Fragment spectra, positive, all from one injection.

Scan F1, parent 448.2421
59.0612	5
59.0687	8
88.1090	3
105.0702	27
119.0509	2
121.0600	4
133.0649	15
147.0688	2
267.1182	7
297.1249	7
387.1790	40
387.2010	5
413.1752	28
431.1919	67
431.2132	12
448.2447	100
Losses from the precursor: NH3 to 431.2132. By mass alone: 105.0702 C8H9+, 59.0612 C2H7N2+. tR 33 s.

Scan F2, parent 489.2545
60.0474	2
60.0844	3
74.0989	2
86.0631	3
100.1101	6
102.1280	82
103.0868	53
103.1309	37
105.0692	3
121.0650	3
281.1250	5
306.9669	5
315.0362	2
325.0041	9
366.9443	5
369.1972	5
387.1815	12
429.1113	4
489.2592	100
By mass alone: 103.0868 C4H11N2O+, 102.1280 C6H16N+. tR 34 s.

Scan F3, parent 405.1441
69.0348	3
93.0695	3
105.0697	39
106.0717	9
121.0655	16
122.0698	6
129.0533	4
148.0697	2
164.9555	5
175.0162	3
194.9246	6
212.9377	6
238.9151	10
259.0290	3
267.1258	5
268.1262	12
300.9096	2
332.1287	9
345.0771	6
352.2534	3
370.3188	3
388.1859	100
By mass alone: 121.0655 C8H9O+, 105.0697 C8H9+. tR 47 s.

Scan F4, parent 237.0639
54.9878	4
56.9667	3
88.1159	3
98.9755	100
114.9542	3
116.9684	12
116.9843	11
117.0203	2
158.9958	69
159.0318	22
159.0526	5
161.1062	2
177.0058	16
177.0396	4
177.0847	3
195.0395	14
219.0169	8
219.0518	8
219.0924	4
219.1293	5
Candidate ion formulas, none certain: C7H14N2O5P+ (score 0.11, explains 58%). tR 57 s.

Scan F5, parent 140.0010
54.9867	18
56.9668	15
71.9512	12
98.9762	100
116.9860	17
Reads as inorganic or metal-containing ion. Confidence 0.80. tR 65 s.

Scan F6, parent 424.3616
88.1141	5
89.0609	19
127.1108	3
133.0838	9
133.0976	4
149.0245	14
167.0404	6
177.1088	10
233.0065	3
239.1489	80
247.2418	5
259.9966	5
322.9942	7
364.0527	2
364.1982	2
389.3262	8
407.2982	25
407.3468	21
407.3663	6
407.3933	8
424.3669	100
Likely Laureth-5, CCCCCCCCCCCCOCCOCCOCCOCCOCCO or a close isomer (C22H46O6, [M+NH4]+). Confidence 0.71. tR 77 s.
Structure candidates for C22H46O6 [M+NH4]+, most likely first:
- Laureth-5, CCCCCCCCCCCCOCCOCCOCCOCCOCCO, p=0.71
- none of these, p=0.29
Assigned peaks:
- 424.3669 C22H50NO6+ (precursor)
- 389.3262 C22H45O5+ loss of H2O + NH3
- 239.1489 C10H23O6+
- 127.1108 C8H15O+

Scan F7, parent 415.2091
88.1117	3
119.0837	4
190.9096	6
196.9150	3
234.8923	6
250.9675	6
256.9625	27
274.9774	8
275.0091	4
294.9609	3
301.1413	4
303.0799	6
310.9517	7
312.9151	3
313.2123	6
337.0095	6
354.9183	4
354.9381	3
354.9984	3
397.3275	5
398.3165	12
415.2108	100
Ion formula probably C22H32NaO6+. tR 83 s.

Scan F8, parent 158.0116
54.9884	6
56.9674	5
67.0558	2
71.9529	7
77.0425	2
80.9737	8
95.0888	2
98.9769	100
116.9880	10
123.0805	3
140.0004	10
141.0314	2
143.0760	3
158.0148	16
Reads as inorganic or metal-containing ion. Confidence 0.80. tR 97 s.

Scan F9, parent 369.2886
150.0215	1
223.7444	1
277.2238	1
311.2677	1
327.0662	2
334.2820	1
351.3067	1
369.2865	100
Ion formula probably C20H43NaO2P+. Another ion of the same compound would help confirm this. tR 194 s.

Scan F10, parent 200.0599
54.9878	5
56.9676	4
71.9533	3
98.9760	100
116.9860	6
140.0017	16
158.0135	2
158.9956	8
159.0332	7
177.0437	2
Reads as calcium adduct ion (CaC7H14NO3+). Confidence 0.58. tR 263 s.

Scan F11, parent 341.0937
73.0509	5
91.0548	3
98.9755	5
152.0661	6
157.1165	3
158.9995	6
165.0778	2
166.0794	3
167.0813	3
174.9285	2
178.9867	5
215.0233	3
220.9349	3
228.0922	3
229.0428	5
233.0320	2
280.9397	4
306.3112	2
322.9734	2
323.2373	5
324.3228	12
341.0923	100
By mass alone: 91.0548 C7H7+. Possible markers: 91.0548 (benzyl or tropylium). tR 269 s.

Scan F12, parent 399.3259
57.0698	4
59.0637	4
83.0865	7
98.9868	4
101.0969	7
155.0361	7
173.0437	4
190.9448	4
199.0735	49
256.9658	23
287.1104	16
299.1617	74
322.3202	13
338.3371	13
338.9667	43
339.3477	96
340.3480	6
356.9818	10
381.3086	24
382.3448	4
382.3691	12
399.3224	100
By mass alone: 101.0969 C6H13O+, 83.0865 C6H11+. tR 270 s.

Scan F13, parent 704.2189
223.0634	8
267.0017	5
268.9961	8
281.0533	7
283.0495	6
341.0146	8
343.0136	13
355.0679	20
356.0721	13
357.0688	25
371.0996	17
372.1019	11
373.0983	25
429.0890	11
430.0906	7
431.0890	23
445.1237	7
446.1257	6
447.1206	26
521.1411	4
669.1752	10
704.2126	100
Candidate ion formulas, none certain: C33H38NO16+ (score 0.28, explains 95%). tR 287 s.

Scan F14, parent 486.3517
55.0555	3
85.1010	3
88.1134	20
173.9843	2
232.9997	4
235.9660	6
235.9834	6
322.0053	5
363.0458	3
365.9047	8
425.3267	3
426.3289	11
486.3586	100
Losses from the precursor: C2H4O2 to 426.3289. By mass alone: 85.1010 C6H13+. tR 301 s.

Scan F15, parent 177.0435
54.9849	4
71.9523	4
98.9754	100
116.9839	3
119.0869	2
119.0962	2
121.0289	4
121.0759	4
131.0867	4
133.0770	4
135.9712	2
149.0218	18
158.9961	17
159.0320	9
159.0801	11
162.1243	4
Reads as metal adduct ion. Confidence 0.84. tR 310 s.

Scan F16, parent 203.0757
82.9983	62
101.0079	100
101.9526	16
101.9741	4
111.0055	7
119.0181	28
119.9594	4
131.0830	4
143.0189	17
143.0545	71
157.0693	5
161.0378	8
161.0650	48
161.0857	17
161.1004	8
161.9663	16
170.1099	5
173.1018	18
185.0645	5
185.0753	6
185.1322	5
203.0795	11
Losses from the precursor: C2H2O to 161.0650, C2H4O2 to 143.0545. tR 317 s.

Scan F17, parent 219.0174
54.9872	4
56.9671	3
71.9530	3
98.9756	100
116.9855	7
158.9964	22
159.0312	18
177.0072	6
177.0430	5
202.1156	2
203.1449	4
Reads as metal adduct ion. Confidence 0.66. tR 317 s.

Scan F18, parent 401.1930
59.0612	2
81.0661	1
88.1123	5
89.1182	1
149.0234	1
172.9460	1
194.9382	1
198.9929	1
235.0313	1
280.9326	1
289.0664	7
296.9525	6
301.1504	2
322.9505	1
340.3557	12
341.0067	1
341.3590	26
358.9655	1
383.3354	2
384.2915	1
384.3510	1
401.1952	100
Ion formula probably C21H30NaO6+. tR 321 s.

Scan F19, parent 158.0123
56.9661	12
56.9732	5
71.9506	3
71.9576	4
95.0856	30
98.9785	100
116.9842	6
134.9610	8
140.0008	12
Reads as inorganic or metal-containing ion. Confidence 0.80. tR 323 s.

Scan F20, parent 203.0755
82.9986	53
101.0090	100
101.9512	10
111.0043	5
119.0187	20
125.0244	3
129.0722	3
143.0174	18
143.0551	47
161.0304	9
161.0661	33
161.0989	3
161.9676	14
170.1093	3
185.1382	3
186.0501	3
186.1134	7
Losses from the precursor: C2H2O to 161.0661, C2H4O2 to 143.0551. tR 362 s.

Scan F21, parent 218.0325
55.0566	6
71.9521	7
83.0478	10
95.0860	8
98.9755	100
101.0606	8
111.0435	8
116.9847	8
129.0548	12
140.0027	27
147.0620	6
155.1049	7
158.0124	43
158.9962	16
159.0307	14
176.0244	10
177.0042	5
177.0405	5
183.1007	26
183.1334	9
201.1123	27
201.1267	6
Reads as calcium adduct ion (CaC6H12NO5+). Confidence 0.62. tR 366 s.

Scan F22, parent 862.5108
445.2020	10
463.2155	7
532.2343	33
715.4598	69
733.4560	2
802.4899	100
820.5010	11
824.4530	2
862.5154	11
Losses from the precursor: C2H2O to 820.5010, C2H4O2 to 802.4899. tR 393 s.

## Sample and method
Sample metadata: material: lipid standards; method: reversed phase LC-QTOF; run type: standard
Study: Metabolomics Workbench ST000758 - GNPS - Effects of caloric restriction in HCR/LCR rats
